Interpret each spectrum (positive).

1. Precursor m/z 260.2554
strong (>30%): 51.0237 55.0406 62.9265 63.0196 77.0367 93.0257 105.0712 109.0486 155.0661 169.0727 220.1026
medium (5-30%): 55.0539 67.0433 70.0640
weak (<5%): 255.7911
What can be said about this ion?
Ion formula probably C15H34NO2+. This scan alone may not settle the call. Some main peaks are unassigned, so the spectrum may be mixed. Observed at 110 s.

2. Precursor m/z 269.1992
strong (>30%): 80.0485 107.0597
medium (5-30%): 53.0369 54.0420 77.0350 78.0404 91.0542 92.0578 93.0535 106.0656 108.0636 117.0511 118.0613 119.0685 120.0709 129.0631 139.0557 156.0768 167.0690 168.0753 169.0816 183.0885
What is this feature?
The ion is C18H25N2+. This scan alone may not settle the call. Observed at 114 s.

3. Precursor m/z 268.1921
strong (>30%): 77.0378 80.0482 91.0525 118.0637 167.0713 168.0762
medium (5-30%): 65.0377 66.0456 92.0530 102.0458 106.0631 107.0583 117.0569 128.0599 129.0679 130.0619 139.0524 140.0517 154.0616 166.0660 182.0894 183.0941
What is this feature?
Candidate ion formulas, none certain: C15H26NO3+ (score 0.38, explains 78%). Observed at 114 s.

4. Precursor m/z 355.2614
strong (>30%): 55.0530 [C4H7+] 67.0531 [C5H7+] 77.0379 [C6H5+] 79.0530 [C6H7+] 81.0683 [C6H9+] 91.0535 [C7H7+] 105.0675 129.0692 [C10H9+] 131.0853 [C10H11+] 143.0832
medium (5-30%): 65.0356 93.0674 95.0853 [C7H11+] 103.0533 [C8H7+] 117.0690 [C9H9+] 119.0872 130.0726 141.0686 [C11H9+] 142.0778 155.0903 156.0916 169.1020 [C13H13+]
Which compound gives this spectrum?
Ion formula probably C24H35O2+. Another ion of the same compound would help confirm this. Estimated probability 0.87. Observed at 114 s.

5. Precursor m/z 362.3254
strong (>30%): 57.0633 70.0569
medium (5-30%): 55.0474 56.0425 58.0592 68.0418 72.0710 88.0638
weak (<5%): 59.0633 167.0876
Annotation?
Ion formula probably C20H44NO4+. This scan alone may not settle the call. Some main peaks are unassigned, so the spectrum may be mixed. Observed at 121 s.

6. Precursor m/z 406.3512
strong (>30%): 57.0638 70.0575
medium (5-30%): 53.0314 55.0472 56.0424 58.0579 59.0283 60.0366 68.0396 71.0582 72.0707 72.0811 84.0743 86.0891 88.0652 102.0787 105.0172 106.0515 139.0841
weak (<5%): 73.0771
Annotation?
Low-mass fragments fit 105.0172 C3H5O4+, 72.0811 C4H10N+. Observed at 121 s.

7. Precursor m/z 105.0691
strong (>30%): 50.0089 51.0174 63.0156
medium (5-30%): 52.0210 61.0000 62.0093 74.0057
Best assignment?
The ion is C8H9+. Some main peaks are unassigned, so the spectrum may be mixed. Observed at 125 s.

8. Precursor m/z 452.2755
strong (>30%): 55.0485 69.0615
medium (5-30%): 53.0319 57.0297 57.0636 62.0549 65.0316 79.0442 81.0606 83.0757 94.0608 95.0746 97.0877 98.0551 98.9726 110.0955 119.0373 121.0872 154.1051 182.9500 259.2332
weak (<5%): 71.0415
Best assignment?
Ion formula probably C21H43NO7P+. This scan alone may not settle the call. Some main peaks are unassigned, so the spectrum may be mixed. Observed at 126 s.

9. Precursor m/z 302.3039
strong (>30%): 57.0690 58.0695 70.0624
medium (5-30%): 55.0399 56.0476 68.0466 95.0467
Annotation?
The ion is C18H40NO2+. This scan alone may not settle the call. Some main peaks are unassigned, so the spectrum may be mixed. Observed at 133 s.

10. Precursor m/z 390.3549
strong (>30%): 57.0698 [C4H9+] 58.0641 [C3H8N+] 70.0642 [C4H8N+]
medium (5-30%): 56.0497 [C3H6N+] 67.0533 [C5H7+] 69.0664 71.0661 72.0806 [C4H10N+] 108.0411 118.0632 132.0769 155.0681 167.0717 222.9677 248.1132 254.2782 285.0974
weak (<5%): 86.0941 95.0872 144.0601 215.0882
Identity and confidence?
Ion formula probably C22H48NO4+. Estimated probability 0.66. Observed at 137 s.
Chance of each structure for C22H47NO4 [M+H]+: CCCCCCCCCCCCCCN(CCOCCO)CCOCCO (0.28); other (0.72)

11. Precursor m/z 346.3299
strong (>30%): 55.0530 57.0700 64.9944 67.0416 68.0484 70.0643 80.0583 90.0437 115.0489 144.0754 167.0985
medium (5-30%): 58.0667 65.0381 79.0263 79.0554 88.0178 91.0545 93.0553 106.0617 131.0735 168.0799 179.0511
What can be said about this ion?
The ion is C20H44NO3+. This scan alone may not settle the call. Observed at 138 s.

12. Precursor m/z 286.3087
strong (>30%): 57.0707 [C4H9+]
medium (5-30%): 53.0368 [C4H5+] 77.0373 217.0761
weak (<5%): 107.0717 128.0609
What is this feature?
Ion formula probably C18H40NO+. This scan alone may not settle the call. Estimated probability 0.83. Observed at 139 s.

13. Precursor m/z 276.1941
strong (>30%): 65.0391 [C5H5+] 77.0378 [C6H5+] 79.0532 [C6H7+] 91.0532 [C7H7+] 92.0587 101.0394 [C8H5+] 115.0526 [C9H7+] 128.0608
medium (5-30%): 53.0378 [C4H5+] 55.0172 [C3H3O+] 57.0698 [C4H9+] 67.0548 [C5H7+] 103.0507 105.0673 109.0604 117.0664 121.0614 129.0660 141.0651 144.0539 146.0613 167.0826
Best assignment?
Ion formula probably C17H26NO2+. Estimated probability 0.90. Observed at 140 s.

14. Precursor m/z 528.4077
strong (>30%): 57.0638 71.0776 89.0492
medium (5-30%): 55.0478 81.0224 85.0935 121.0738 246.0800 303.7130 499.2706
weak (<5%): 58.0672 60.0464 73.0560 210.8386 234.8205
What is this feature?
Ion formula probably C26H58NO9+. This scan alone may not settle the call. Some main peaks are unassigned, so the spectrum may be mixed. Observed at 142 s.

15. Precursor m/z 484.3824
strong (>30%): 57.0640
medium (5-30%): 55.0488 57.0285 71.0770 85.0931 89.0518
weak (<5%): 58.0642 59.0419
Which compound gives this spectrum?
The ion is C24H54NO8+. This scan alone may not settle the call. Some main peaks are unassigned, so the spectrum may be mixed. Observed at 142 s.

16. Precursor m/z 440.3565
strong (>30%): 57.0688 [C4H9+] 89.0571
medium (5-30%): 55.0540 [C4H7+] 58.0719 59.0742 73.0298 73.0629 85.1011 [C6H13+] 87.0465 105.0666 135.0233 146.0526 267.7968
weak (<5%): 79.0559 119.0835
Which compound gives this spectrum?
Ion C22H50NO7+, likely [M+NH4]+ of C22H46O7; structure open. Class: Organooxygen compounds. This scan alone may not settle the call. Estimated probability 0.90. Observed at 144 s.
Chance of each structure for C22H46O7 [M+NH4]+: CCCCCCCCCCOCCOCCOCCOCCOCCOCCO (0.47); CC(C)CCCCCCCOCCOCCOCCOCCOCCOCCO (0.04); other (0.49)

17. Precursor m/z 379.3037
strong (>30%): 57.0699 [C4H9+]
medium (5-30%): 55.0518 58.0715 67.0158 81.0719 85.0995 [C6H13+] 105.0663 119.0558 131.0853 [C10H11+] 209.1082 259.8576 260.1277 341.9032
weak (<5%): 79.0520 118.0739 220.0976 226.0820
Identity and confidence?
Ion formula probably C20H43O6+. Another ion of the same compound would help confirm this. Estimated probability 0.71. Observed at 144 s.

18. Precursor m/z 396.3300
strong (>30%): 57.0695 [C4H9+]
medium (5-30%): 53.0393 [C4H5+] 55.0536 [C4H7+] 58.0766 60.0420 69.0706 [C5H9+] 71.0823 85.0748 89.0564 105.0667 119.0810 121.9686 127.0487 165.0665
weak (<5%): 56.0595 103.0529 [C8H7+] 148.9868
Identity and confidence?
Ion C20H46NO6+, likely [M+NH4]+ of C20H42O6; structure open. Class: Organooxygen compounds. This scan alone may not settle the call. Estimated probability 0.71. Observed at 145 s.

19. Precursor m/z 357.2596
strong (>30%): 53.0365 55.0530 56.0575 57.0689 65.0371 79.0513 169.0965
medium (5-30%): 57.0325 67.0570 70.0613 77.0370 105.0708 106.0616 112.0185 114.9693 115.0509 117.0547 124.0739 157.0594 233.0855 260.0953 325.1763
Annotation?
The ion is C20H37O5+. This scan alone may not settle the call. Some main peaks are unassigned, so the spectrum may be mixed. Observed at 145 s.

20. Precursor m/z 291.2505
strong (>30%): 53.0383 [C4H5+] 55.0542 [C4H7+] 57.0675 67.0531 [C5H7+]
medium (5-30%): 55.0165 [C3H3O+] 77.0375 [C6H5+] 91.0514 92.0574 106.0660 115.0544 153.0667
weak (<5%): 58.0713 127.0610
Identity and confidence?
Ion formula probably C16H35O4+. This scan alone may not settle the call. Estimated probability 0.73. Observed at 146 s.

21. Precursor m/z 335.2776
strong (>30%): 55.0545 [C4H7+] 57.0693 [C4H9+] 77.0364
medium (5-30%): 66.0335 71.0457 75.0229 79.0546 [C6H7+] 82.0504 108.0651 115.0600 118.0409 124.0970 128.0516 162.1254 178.0665 194.0906 207.1257 209.0781
weak (<5%): 146.0910
Which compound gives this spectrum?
Ion C18H39O5+, likely [M+H]+ of C18H38O5; structure open. Class: Organooxygen compounds. This scan alone may not settle the call. Estimated probability 0.92. Observed at 147 s.
Chance of each structure for C18H38O5 [M+H]+: 2-[2-[2-(2-decoxyethoxy)ethoxy]ethoxy]ethanol, CCCCCCCCCCOCCOCCOCCOCCO (0.42); 2-[2-[2-[2-(3-methylnonoxy)ethoxy]ethoxy]ethoxy]ethanol, CCCCCCC(C)CCOCCOCCOCCOCCO (0.05); other (0.53)

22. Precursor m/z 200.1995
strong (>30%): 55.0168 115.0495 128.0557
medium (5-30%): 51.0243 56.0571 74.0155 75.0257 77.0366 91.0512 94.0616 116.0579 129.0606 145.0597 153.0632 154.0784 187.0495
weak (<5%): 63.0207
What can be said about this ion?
Ion formula probably C12H26NO+. This scan alone may not settle the call. Some main peaks are unassigned, so the spectrum may be mixed. Observed at 149 s.

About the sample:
Species: Antarctic bacteria
Mass spectrometer: Agilent QTOF
Medium: CGA
Treatment: sodium nitroprusside (SNP)
Title: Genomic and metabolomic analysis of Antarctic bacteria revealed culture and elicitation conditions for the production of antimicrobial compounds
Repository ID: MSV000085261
